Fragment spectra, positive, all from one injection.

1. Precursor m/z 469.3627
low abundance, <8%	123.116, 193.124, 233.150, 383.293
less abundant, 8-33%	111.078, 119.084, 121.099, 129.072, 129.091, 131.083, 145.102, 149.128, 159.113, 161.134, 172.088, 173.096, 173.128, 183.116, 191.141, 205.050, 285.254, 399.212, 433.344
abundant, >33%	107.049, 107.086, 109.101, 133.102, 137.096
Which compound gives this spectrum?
By mass alone: 145.102 C11H13+, 109.101 C8H13+, 107.086 C8H11+. Tentative formulas, best first: C26H49N2O5+, score 0.43. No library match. Observed at 888 s.

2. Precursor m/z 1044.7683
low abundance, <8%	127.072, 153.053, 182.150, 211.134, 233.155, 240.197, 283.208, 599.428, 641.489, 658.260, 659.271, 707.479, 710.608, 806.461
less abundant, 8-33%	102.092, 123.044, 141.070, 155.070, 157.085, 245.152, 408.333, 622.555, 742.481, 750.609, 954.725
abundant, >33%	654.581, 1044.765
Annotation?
By mass alone: 141.070 C11H9+, 102.092 C5H12NO+. Formula: undetermined. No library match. Observed at 900 s.

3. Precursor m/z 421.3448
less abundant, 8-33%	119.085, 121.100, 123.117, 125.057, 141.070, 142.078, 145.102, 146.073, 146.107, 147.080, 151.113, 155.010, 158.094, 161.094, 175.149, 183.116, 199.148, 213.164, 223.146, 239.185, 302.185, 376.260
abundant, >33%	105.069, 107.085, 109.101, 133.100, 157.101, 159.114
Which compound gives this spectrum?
By mass alone: 157.101 C12H13+, 109.101 C8H13+, 107.085 C8H11+. Tentative formulas, best first: C30H45O+, score 0.58. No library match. Observed at 884 s.

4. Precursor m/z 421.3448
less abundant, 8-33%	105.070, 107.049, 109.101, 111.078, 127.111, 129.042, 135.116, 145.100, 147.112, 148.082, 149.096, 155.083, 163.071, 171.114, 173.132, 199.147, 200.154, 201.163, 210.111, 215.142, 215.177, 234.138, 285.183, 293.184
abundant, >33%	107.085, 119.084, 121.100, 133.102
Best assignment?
Best ion formula, uncertain: C30H45O+. Another ion of the same compound would help confirm this. Observed at 885 s.

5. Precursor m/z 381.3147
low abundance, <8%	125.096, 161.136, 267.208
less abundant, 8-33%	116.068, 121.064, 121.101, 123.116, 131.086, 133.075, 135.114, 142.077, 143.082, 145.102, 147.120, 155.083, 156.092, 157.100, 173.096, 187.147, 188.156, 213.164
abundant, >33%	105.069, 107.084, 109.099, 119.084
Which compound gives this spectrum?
Best ion formula, uncertain: C27H41O+. Observed at 892 s.
Structure candidates for C27H44O3 [M+H-2H2O]+, most likely first: 0.23 Secalciferol, C=C1CCC(O)CC1=CC=C1CCCC2(C)C1CCC2C(C)CCC(O)C(C)(C)O | 0.77 none of these

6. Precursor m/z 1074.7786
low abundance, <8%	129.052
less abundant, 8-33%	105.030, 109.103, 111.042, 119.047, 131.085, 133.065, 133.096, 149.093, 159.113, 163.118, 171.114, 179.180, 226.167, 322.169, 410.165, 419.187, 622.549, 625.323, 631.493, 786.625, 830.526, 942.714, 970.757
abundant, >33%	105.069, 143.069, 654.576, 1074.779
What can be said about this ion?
By mass alone: 131.085 C10H11+, 105.069 C8H9+. Formula: undetermined. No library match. Observed at 895 s.

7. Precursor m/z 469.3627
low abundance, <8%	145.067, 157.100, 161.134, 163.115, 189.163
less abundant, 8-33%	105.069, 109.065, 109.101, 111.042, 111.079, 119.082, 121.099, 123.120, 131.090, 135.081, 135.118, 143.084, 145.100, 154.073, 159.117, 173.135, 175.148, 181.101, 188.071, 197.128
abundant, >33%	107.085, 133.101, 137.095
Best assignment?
Tentative formulas, best first: C26H49N2O5+, score 0.54. If C26H49N2O5+: fragment formulas: 137.095 C9H13O+, 107.085 C8H11+. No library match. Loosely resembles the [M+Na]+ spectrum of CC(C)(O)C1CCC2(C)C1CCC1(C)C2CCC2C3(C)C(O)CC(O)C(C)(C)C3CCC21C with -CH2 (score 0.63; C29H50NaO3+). Observed at 887 s.

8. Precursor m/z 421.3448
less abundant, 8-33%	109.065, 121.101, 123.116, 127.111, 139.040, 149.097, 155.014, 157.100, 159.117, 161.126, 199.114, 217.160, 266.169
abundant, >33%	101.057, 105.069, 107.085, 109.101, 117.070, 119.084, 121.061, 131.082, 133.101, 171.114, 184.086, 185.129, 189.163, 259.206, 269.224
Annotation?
Best ion formula, uncertain: C30H45O+. Another ion of the same compound would help confirm this. Observed at 889 s.

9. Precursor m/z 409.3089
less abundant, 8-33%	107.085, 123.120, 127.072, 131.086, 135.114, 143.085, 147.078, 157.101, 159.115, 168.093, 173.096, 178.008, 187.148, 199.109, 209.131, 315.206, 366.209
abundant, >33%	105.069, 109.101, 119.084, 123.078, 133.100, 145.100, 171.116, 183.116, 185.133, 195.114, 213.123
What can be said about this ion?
Best ion formula, uncertain: C28H41O2+. The call may need more than this one scan. Observed at 892 s.

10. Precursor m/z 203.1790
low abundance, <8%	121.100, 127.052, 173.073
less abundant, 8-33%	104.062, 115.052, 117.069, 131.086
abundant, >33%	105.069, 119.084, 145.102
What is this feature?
Composition C15H23+; not identified further. This scan alone may not settle the call. Observed at 898 s.

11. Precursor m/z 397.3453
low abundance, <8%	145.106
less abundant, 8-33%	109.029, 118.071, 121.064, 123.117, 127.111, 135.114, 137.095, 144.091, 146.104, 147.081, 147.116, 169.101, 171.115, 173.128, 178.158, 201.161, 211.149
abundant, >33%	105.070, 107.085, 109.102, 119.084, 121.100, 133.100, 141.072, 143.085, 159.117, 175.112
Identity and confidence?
Best ion formula, uncertain: C28H45O+. Observed at 898 s.
Structure candidates for C28H44O [M+H]+, most likely first: 0.23 ergosta-5,7,24(28)-trien-3beta-ol, C=C(CCC(C)C1CCC2C3=CC=C4CC(O)CCC4(C)C3CCC21C)C(C)C | 0.07 Vitamin D2, C=C1CCC(O)CC1=CC=C1CCCC2(C)C1CCC2C(C)C=CC(C)C(C)C | 0.04 C=C1C(O)CCC2(C)C1CCC1=C3CCC(C(C)CCC=C(C)C)C3(C)CCC12 | 0.66 none of these

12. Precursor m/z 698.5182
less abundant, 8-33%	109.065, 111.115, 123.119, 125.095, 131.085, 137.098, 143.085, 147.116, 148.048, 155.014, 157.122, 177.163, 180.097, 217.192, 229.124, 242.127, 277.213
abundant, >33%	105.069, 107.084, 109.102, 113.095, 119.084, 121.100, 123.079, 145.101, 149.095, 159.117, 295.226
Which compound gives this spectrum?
By mass alone: 159.117 C12H15+, 145.101 C11H13+, 109.102 C8H13+. Tentative formulas, best first: C39H72NO9+, score 0.37. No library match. Observed at 890 s.

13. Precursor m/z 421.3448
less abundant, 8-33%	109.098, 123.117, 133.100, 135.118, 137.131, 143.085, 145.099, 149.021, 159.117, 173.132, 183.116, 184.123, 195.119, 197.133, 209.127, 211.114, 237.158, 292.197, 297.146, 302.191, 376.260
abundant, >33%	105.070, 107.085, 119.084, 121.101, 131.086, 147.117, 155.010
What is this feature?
By mass alone: 147.117 C11H15+, 107.085 C8H11+, 105.070 C8H9+. Formula: undetermined. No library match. Observed at 882 s.

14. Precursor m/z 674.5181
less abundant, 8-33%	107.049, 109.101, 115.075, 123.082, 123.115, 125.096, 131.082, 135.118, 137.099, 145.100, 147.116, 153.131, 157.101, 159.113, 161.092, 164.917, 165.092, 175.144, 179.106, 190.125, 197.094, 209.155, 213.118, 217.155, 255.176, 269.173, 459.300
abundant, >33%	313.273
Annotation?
By mass alone: 157.101 C12H13+, 109.101 C8H13+. Formula: undetermined. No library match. Observed at 903 s.

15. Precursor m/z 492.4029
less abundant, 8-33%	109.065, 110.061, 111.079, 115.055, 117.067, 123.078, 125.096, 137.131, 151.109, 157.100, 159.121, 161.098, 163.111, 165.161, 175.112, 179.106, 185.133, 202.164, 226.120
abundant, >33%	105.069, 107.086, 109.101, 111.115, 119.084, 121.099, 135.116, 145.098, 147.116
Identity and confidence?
Fragment formulas: 147.116 C11H15+, 135.116 C10H15+, 107.086 C8H11+. Best ion formula, uncertain: C30H54NO4+. Observed at 880 s.

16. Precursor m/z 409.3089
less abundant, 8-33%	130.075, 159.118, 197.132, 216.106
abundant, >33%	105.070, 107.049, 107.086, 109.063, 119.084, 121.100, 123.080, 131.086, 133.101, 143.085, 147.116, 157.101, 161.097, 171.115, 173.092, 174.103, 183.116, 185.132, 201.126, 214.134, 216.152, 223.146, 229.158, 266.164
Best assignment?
By mass alone: 157.101 C12H13+, 143.085 C11H11+, 105.070 C8H9+. Formula: undetermined. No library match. Observed at 889 s.

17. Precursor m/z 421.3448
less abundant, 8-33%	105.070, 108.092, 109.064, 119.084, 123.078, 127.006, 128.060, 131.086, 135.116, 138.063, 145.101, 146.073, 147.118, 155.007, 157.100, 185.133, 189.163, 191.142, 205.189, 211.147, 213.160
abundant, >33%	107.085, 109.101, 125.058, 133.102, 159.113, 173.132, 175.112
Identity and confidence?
By mass alone: 173.132 C13H17+, 145.101 C11H13+, 109.101 C8H13+. Formula: undetermined. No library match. Observed at 883 s.

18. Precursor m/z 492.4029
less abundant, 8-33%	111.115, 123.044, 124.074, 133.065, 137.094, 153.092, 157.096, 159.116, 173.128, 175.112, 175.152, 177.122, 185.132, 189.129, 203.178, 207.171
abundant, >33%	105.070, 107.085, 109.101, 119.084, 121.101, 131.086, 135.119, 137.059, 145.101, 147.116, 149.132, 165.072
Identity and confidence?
By mass alone: 149.132 C11H17+, 145.101 C11H13+, 109.101 C8H13+. Formula: undetermined. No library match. Observed at 900 s.

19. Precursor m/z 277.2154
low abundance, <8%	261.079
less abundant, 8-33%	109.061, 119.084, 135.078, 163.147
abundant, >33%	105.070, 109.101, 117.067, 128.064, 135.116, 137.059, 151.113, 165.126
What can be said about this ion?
Best ion formula, uncertain: C18H29O2+. Observed at 890 s.
Structure candidates for C18H28O2 [M+H]+, most likely first: 0.15 12-Phenyldodecanoic acid, O=C(O)CCCCCCCCCCCc1ccccc1 | 0.85 none of these

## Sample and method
Species: Oldenlandia diffusa
Mass spectrometer: 6545 Q-TOF LC/MS
Preparation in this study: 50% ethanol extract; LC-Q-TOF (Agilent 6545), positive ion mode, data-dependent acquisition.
Extract: 50% ethanol
Material: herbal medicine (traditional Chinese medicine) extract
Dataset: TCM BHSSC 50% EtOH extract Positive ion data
Keywords: TCM, 50% EtOH extract
